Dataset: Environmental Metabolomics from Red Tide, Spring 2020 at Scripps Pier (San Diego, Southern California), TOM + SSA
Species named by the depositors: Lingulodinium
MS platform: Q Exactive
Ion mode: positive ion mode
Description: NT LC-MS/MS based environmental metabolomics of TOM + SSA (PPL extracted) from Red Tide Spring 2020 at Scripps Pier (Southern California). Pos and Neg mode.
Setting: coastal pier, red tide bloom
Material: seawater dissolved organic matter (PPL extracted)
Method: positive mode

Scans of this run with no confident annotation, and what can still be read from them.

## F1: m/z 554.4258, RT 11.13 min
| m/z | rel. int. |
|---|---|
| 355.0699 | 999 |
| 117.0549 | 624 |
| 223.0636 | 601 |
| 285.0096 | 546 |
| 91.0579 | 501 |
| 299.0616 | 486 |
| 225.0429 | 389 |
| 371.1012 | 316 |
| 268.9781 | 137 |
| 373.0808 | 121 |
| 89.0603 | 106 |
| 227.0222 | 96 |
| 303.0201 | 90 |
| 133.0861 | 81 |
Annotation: Likely siloxane background ion. Estimated probability 0.95.

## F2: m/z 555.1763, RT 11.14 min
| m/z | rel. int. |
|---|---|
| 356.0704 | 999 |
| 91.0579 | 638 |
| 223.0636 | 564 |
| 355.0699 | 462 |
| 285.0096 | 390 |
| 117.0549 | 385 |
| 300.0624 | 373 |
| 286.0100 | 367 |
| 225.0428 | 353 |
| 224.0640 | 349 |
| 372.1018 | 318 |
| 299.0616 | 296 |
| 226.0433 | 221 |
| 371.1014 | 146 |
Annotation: Low-mass fragments fit 117.0549 C5H9O3+.

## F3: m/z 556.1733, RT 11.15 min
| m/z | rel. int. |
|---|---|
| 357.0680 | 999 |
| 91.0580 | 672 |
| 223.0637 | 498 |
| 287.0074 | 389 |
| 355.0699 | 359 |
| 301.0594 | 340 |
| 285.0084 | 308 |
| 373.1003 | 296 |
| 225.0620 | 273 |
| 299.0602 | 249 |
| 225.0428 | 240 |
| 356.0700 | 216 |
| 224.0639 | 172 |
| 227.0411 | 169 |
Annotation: Not annotated.

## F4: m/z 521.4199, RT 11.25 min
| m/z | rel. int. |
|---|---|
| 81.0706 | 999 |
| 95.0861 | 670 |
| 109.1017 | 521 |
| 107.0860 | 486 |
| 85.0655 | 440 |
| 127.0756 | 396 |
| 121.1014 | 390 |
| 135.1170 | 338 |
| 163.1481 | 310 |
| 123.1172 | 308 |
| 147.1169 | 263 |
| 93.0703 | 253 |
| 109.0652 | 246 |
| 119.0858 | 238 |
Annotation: Ion C32H57O5+, likely [M+H]+ of C32H56O5; structure open. Estimated probability 0.85.
Fragment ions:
  163.1481 C12H19+
  147.1169 C11H15+
  135.1170 C10H15+
  127.0756 C7H11O2+
  123.1172 C9H15+
  121.1014 C9H13+
  119.0858 C9H11+
  109.1017 C8H13+
  109.0652 C7H9O+
  107.0860 C8H11+
  95.0861 C7H11+
  93.0703 C7H9+
  85.0655 C5H9O+
  81.0706 C6H9+

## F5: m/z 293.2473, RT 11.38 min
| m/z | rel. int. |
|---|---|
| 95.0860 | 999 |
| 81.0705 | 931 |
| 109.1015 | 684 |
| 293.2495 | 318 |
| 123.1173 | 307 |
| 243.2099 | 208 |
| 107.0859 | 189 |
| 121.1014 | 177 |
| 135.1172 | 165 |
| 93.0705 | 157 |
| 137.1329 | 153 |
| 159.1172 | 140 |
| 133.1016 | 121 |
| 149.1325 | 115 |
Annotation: Low-mass fragments fit 149.1325 C11H17+, 137.1329 C10H17+, 135.1172 C10H15+, 133.1016 C10H13+, 123.1173 C9H15+, 121.1014 C9H13+, 109.1015 C8H13+, 107.0859 C8H11+, 95.0860 C7H11+, 93.0705 C7H9+.

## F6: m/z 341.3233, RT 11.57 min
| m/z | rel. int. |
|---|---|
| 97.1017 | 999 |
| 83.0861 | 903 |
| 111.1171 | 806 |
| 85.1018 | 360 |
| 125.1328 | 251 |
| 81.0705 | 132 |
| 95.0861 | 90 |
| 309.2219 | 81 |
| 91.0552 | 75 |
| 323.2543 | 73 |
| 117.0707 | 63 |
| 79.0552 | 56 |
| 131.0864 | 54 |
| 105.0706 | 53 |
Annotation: Ion C22H45S+, likely [M+H]+ of C22H44S; structure open. Estimated probability 0.82.
Fragment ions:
  125.1328 C9H17+
  111.1171 C8H15+
  97.1017 C7H13+
  95.0861 C7H11+
  85.1018 C6H13+
  83.0861 C6H11+
  81.0705 C6H9+

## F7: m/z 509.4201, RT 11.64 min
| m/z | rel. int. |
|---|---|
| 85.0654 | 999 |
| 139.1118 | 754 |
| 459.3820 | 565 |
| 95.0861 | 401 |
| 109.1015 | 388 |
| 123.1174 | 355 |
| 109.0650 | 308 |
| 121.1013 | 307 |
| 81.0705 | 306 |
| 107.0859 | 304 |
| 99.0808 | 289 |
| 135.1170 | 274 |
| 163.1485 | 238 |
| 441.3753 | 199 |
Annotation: Ion C31H57O5+, likely [M+H]+ of C31H56O5; structure open. Estimated probability 0.82.
Fragment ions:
  163.1485 C12H19+
  139.1118 C9H15O+
  135.1170 C10H15+
  123.1174 C9H15+
  121.1013 C9H13+
  109.1015 C8H13+
  109.0650 C7H9O+
  107.0859 C8H11+
  99.0808 C6H11O+
  95.0861 C7H11+
  85.0654 C5H9O+
  81.0705 C6H9+

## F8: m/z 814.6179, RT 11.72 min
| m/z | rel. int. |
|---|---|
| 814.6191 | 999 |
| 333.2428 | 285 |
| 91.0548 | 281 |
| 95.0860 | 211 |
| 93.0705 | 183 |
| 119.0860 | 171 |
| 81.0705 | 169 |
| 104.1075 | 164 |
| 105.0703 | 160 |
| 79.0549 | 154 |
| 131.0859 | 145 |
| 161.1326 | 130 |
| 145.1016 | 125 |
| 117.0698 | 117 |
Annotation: Low-mass fragments fit 161.1326 C12H17+, 145.1016 C11H13+, 131.0859 C10H11+, 119.0860 C9H11+, 117.0698 C9H9+, 105.0703 C8H9+, 104.1075 C5H14NO+, 95.0860 C7H11+, 91.0548 C7H7+. Often a marker: 104.1075 (choline), 91.0548 (benzyl or tropylium); isomers are possible.
